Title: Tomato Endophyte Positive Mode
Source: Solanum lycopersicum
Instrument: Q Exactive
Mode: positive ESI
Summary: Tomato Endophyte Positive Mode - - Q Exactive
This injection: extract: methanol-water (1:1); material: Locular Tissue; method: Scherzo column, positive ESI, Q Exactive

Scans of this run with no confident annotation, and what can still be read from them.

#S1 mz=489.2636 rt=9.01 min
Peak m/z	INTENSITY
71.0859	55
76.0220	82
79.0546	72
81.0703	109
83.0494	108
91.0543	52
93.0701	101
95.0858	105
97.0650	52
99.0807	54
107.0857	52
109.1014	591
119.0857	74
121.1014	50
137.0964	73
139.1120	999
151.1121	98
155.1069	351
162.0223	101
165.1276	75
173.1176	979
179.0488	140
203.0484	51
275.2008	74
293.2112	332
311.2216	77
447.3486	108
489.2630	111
Formula candidates: C31H37O5+ (89% of fragment height); C23H41N2O7S+ (96% of fragment height). If C31H37O5+: peaks explained: 293.2112 C18H29O3+, 275.2008 C18H27O2+, 179.0488 C13H7O+, 173.1176 C9H17O3+, 165.1276 C11H17O+, 155.1069 C9H15O2+, 151.1121 C10H15O+, 139.1120 C9H15O+, 137.0964 C9H13O+, 121.1014 C9H13+, 119.0857 C9H11+, 109.1014 C8H13+, 107.0857 C8H11+, 99.0807 C6H11O+, 97.0650 C6H9O+, 95.0858 C7H11+, 93.0701 C7H9+, 91.0543 C7H7+, 83.0494 C5H7O+, 81.0703 C6H9+, 79.0546 C6H7+, 71.0859 C5H11+.

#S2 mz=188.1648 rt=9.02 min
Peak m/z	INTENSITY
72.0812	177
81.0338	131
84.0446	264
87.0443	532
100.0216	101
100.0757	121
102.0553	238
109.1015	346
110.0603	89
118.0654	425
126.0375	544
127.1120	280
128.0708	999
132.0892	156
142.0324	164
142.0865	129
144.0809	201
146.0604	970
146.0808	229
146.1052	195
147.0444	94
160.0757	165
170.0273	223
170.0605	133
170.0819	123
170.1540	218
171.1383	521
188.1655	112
Tentative composition C10H22NO2+.

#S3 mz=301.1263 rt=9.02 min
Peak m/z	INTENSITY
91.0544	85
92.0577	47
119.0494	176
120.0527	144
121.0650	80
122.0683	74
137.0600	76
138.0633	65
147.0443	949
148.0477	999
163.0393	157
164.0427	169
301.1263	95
By mass alone: 121.0650 C8H9O+, 91.0544 C7H7+.

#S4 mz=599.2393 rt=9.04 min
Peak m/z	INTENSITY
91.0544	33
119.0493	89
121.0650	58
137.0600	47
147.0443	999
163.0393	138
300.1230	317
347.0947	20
Tentatively n-trans-caffeoyltyramine, O=C(C=Cc1ccc(O)c(O)c1)NCCc1ccc(O)cc1 (C17H17NO4, [2M+H]+). Another ion of the same compound would help confirm this.
Assigned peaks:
- 119.0493: C8H7O+
- 121.0650: C8H9O+
- 137.0600: C8H9O2+
- 147.0443: C9H7O2+
- 163.0393: C9H7O3+
- 300.1230: C17H18NO4+

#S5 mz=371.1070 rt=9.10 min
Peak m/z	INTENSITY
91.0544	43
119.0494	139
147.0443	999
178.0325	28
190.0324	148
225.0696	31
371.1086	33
Tentative composition C19H19N2O4S+.
Assigned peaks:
- 91.0544: C7H7+
- 119.0494: C8H7O+
- 147.0443: C9H7O2+
- 190.0324: C10H8NOS+
- 371.1086: precursor

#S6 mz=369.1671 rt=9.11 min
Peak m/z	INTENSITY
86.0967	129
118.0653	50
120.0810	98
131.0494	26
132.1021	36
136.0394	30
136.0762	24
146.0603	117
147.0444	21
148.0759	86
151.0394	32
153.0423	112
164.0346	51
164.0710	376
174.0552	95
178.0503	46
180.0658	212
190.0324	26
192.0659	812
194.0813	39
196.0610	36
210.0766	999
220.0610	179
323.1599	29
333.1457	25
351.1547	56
Ion C17H25N2O7+, likely [M+H]+ of C17H24N2O7; structure open.
Assigned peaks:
- 86.0967: C5H12N+
- 118.0653: C8H8N+
- 120.0810: C8H10N+
- 146.0603: C9H8NO+
- 148.0759: C9H10NO+
- 153.0423: C7H7NO3+•
- 164.0346: C8H6NO3+
- 164.0710: C9H10NO2+
- 174.0552: C10H8NO2+
- 178.0503: C9H8NO3+
- 180.0658: C9H10NO3+
- 192.0659: C10H10NO3+
- 210.0766: C10H12NO4+
- 220.0610: C11H10NO4+
- 351.1547: C17H23N2O6+ (loss of H2O)

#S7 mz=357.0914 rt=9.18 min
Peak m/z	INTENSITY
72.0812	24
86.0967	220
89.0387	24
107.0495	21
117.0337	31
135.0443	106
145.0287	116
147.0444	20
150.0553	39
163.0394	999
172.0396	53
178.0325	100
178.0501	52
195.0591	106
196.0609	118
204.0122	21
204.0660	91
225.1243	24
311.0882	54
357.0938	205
Formula candidates: C18H17N2O4S+ (90% of fragment height); C12H18N2NaO9+ (87% of fragment height). The first would be C18H16N2O4S as [M+H]+. If C18H17N2O4S+: fragments: 204.0660 C11H10NO3+, 196.0609 C9H10NO4+, 195.0591 C9H11N2OS+, 178.0501 C9H8NO3+, 178.0325 C9H8NOS+, 172.0396 C10H6NO2+, 163.0394 C9H7O3+, 145.0287 C9H5O2+, 135.0443 C8H7O2+.

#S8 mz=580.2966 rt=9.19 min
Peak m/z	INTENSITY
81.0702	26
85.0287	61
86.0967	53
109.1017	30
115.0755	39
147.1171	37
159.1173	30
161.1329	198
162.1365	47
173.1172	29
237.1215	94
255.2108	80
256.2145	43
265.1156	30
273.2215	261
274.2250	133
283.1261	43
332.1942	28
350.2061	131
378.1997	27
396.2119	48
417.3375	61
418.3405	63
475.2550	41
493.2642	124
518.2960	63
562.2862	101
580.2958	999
Ion C25H43N5NaO9+, likely [M+Na]+ of C25H43N5O9; structure open. Class: Polypeptides. This scan alone may not settle the call.
Assigned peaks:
- 81.0702: C6H9+
- 85.0287: C4H5O2+
- 86.0967: C5H12N+
- 109.1017: C8H13+
- 115.0755: C6H11O2+
- 147.1171: C11H15+
- 159.1173: C12H15+
- 161.1329: C12H17+
- 173.1172: C9H17O3+
- 237.1215: C10H18N2NaO3+
- 255.2108: C19H27+
- 256.2145: C12H26N5O+
- 273.2215: C19H29O+
- 350.2061: C16H29N3NaO4+
- 493.2642: C22H38N4NaO7+ (loss of C3H5NO2)
- 518.2960: C24H41N5NaO6+ (loss of CH2O3)
- 562.2862: C25H41N5NaO8+ (loss of H2O)
- 580.2958: precursor

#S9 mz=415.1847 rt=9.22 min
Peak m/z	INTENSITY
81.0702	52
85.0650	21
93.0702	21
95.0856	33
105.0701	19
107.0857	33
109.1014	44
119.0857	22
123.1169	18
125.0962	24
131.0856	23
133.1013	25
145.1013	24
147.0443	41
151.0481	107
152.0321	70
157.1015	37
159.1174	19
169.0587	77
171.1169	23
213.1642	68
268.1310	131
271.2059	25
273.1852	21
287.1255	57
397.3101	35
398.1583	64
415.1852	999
Tentative composition C20H28N2NaO6+.
Assigned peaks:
- 81.0702: C6H9+
- 85.0650: C5H9O+
- 93.0702: C7H9+
- 95.0856: C7H11+
- 105.0701: C8H9+
- 107.0857: C8H11+
- 109.1014: C8H13+
- 119.0857: C9H11+
- 123.1169: C9H15+
- 125.0962: C8H13O+
- 131.0856: C10H11+
- 133.1013: C10H13+
- 145.1013: C11H13+
- 147.0443: C9H7O2+
- 151.0481: C5H8N2NaO2+
- 152.0321: C5H7NNaO3+
- 157.1015: C12H13+
- 159.1174: C12H15+
- 169.0587: C5H10N2NaO3+
- 171.1169: C13H15+
- 213.1642: C16H21+
- 268.1310: C15H19NNaO2+
- 271.2059: C19H27O+
- 273.1852: C18H25O2+
- 287.1255: C15H20NaO4+
- 398.1583: C20H25NNaO6+ (loss of NH3)
- 415.1852: precursor

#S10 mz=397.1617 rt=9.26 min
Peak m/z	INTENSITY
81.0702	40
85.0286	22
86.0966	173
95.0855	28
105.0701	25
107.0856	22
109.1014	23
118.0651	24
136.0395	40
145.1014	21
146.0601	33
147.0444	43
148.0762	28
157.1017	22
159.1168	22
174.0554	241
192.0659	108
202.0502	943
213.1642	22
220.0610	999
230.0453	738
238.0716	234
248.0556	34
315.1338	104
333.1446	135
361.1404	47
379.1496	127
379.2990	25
Tentative composition C18H25N2O8+.
Assigned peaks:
- 81.0702: C6H9+
- 86.0966: C5H12N+
- 147.0444: C9H7O2+
- 174.0554: C10H8NO2+
- 192.0659: C10H10NO3+
- 202.0502: C11H8NO3+
- 220.0610: C11H10NO4+
- 238.0716: C11H12NO5+
- 315.1338: C17H19N2O4+ (loss of CH6O4)
- 333.1446: C17H21N2O5+ (loss of CH2O2 + H2O)
- 361.1404: C18H21N2O6+ (loss of 2 H2O)
- 379.1496: C18H23N2O7+ (loss of H2O)

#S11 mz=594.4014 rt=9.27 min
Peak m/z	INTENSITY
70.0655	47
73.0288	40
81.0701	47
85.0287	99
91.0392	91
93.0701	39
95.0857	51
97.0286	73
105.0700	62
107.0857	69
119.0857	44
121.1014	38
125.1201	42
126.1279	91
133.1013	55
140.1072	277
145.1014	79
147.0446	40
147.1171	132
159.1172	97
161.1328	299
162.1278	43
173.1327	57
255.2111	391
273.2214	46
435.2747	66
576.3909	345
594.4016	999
Ion C33H56NO8+, likely [M+H]+ of C33H55NO8; structure open. Class: Steroids and steroid derivatives.
Assigned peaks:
- 70.0655: C4H8N+
- 73.0288: C3H5O2+
- 81.0701: C6H9+
- 85.0287: C4H5O2+
- 91.0392: C3H7O3+
- 93.0701: C7H9+
- 95.0857: C7H11+
- 97.0286: C5H5O2+
- 105.0700: C8H9+
- 107.0857: C8H11+
- 119.0857: C9H11+
- 121.1014: C9H13+
- 126.1279: C8H16N+
- 133.1013: C10H13+
- 140.1072: C8H14NO+
- 145.1014: C11H13+
- 147.0446: C9H7O2+
- 147.1171: C11H15+
- 159.1172: C12H15+
- 161.1328: C12H17+
- 162.1278: C11H16N+
- 173.1327: C13H17+
- 255.2111: C19H27+
- 273.2214: C19H29O+
- 435.2747: C25H39O6+
- 576.3909: C33H54NO7+ (loss of H2O)
- 594.4016: precursor

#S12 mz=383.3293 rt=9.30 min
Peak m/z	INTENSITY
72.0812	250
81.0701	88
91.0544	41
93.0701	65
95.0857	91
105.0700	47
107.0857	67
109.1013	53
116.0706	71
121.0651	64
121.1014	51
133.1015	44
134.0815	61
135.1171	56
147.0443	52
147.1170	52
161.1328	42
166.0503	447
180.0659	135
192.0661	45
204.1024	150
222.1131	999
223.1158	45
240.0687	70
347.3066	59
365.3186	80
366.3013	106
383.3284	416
By mass alone: 147.1170 C11H15+, 135.1171 C10H15+, 134.0815 C5H12NO3+, 121.1014 C9H13+, 121.0651 C8H9O+, 116.0706 C5H10NO2+, 109.1013 C8H13+, 107.0857 C8H11+, 95.0857 C7H11+, 93.0701 C7H9+, 81.0701 C6H9+, 72.0812 C4H10N+.

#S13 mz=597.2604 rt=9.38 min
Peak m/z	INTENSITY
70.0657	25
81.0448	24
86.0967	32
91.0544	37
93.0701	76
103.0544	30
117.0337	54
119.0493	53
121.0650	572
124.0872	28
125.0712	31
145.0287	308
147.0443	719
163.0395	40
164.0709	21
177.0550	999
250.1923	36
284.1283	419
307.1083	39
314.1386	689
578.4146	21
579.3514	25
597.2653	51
By mass alone: 121.0650 C8H9O+, 93.0701 C7H9+. Formula candidates: C35H37N2O7+ (96% of fragment height).

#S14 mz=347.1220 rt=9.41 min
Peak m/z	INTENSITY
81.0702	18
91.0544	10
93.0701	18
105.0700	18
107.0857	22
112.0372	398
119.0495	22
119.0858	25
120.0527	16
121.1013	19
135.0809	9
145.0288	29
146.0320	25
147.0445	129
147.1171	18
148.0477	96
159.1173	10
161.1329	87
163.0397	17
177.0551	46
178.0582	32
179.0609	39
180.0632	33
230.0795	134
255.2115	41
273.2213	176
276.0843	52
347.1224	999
By mass alone: 119.0858 C9H11+, 107.0857 C8H11+.

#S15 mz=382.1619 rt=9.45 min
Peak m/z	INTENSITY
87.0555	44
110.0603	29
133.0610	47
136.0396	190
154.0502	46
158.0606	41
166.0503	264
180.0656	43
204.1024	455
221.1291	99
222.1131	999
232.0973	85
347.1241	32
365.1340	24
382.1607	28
Formula candidates: C17H24N3O7+ (98% of fragment height). The first would be C17H23N3O7 as [M+H]+. If C17H24N3O7+: assigned ions: 232.0973 C13H14NO3+, 222.1131 C12H16NO3+, 221.1291 C12H17N2O2+, 204.1024 C12H14NO2+, 180.0656 C9H10NO3+, 166.0503 C8H8NO3+, 158.0606 C10H8NO+, 154.0502 C7H8NO3+, 136.0396 C7H6NO2+, 133.0610 C4H9N2O3+, 87.0555 C3H7N2O+.

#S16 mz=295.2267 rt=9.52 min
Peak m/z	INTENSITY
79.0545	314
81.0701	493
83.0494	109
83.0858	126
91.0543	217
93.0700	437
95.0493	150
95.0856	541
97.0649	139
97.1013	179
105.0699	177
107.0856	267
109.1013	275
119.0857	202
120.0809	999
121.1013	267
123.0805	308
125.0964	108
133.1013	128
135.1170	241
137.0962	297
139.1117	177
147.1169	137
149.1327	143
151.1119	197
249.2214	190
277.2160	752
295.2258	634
Precursor loses H2O to 277.2160, CH2O2 to 249.2214. By mass alone: 151.1119 C10H15O+, 149.1327 C11H17+, 147.1169 C11H15+, 139.1117 C9H15O+, 137.0962 C9H13O+, 135.1170 C10H15+, 133.1013 C10H13+, 125.0964 C8H13O+, 123.0805 C8H11O+, 121.1013 C9H13+, 119.0857 C9H11+, 109.1013 C8H13+, 107.0856 C8H11+, 105.0699 C8H9+, 97.1013 C7H13+, 97.0649 C6H9O+, 95.0856 C7H11+, 95.0493 C6H7O+, 93.0700 C7H9+, 91.0543 C7H7+, 83.0858 C6H11+, 83.0494 C5H7O+, 81.0701 C6H9+, 79.0545 C6H7+. Often a marker: 91.0543 (benzyl or tropylium); isomers are possible.

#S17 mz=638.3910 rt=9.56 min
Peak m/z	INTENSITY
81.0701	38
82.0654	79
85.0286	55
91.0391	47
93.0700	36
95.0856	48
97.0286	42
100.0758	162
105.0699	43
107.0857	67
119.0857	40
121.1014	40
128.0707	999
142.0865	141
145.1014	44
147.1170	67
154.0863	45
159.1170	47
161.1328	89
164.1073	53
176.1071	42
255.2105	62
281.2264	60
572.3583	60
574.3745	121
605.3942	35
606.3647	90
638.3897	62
Precursor loses CH2O2 + H2O to 574.3745. Formula candidates: C34H56NO10+ (100% of fragment height). If C34H56NO10+: fragment formulas: 606.3647 C33H52NO9+, 574.3745 C33H52NO7+, 572.3583 C33H50NO7+, 281.2264 C21H29+, 255.2105 C19H27+, 176.1071 C11H14NO+, 164.1073 C10H14NO+, 161.1328 C12H17+, 159.1170 C12H15+, 154.0863 C8H12NO2+, 147.1170 C11H15+, 145.1014 C11H13+, 121.1014 C9H13+, 107.0857 C8H11+, 105.0699 C8H9+, 97.0286 C5H5O2+, 95.0856 C7H11+, 91.0391 C3H7O3+, 85.0286 C4H5O2+.

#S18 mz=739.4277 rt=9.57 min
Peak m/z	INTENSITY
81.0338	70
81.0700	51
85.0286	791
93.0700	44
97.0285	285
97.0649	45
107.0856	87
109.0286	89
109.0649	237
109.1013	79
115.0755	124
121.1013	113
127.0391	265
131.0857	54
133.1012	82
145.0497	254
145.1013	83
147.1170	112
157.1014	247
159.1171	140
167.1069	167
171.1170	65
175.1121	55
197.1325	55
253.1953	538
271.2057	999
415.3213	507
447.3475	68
Tentatively Funkioside C, CC1CCC2(OC1)OC1CC3C4CC=C5CC(OC6OC(CO)C(OC7OC(CO)C(O)C(O)C7O)C(O)C6O)CCC5(C)C4CCC3(C)C1C2C or a related isomer (C39H62O13, [M+H]+). Class: Steroids and steroid derivatives.
Assigned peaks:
- 81.0338: C5H5O+
- 81.0700: C6H9+
- 85.0286: C4H5O2+
- 93.0700: C7H9+
- 97.0285: C5H5O2+
- 97.0649: C6H9O+
- 107.0856: C8H11+
- 109.0286: C6H5O2+
- 109.0649: C7H9O+
- 109.1013: C8H13+
- 115.0755: C6H11O2+
- 121.1013: C9H13+
- 127.0391: C6H7O3+
- 131.0857: C10H11+
- 133.1012: C10H13+
- 145.0497: C6H9O4+
- 145.1013: C11H13+
- 147.1170: C11H15+
- 157.1014: C12H13+
- 159.1171: C12H15+
- 167.1069: C10H15O2+
- 171.1170: C13H15+
- 175.1121: C12H15O+
- 197.1325: C15H17+
- 253.1953: C19H25+
- 271.2057: C19H27O+
- 415.3213: C27H43O3+
- 447.3475: C28H47O4+
Ranked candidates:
- 0.10 Funkioside C, CC1CCC2(OC1)OC1CC3C4CC=C5CC(OC6OC(CO)C(OC7OC(CO)C(O)C(O)C7O)C(O)C6O)CCC5(C)C4CCC3(C)C1C2C as [M+H]+
- 0.05 Melongoside F, CC1CCC2(OC1)OC1CC3C4CC=C5CC(OC6OC(CO)C(O)C(O)C6OC6OC(CO)C(O)C(O)C6O)CCC5(C)C4CCC3(C)C1C2C as [M+H]+
- 0.03 CC1CCC2(OC1)OC1CC3C4CC=C5CC(OC6OC(CO)C(O)C(OC7OC(CO)C(O)C(O)C7O)C6O)CCC5(C)C4CCC3(C)C1C2C as [M+H]+
- 0.03 CC1CCC2(OC1)OC1C(O)C3C4CCC5CC(OC6OC(CO)C(O)C(O)C6OC6OC(CO)C(O)C(O)C6O)CCC5(C)C4CCC3(C)C1C2C as [M+H-H2O]+
- 0.03 CC(CCC1(O)OC2CC3C4CC=C5CC(OC6OC(CO)C(O)C(O)C6O)CCC5(C)C4CCC3(C)C2C1C)COC1OC(CO)C(O)C(O)C1O as [M+H-H2O]+
- 0.76 not listed

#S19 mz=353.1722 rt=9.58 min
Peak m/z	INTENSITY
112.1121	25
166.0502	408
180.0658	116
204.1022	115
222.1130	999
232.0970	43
Formula candidates: C17H25N2O6+ (97% of fragment height).
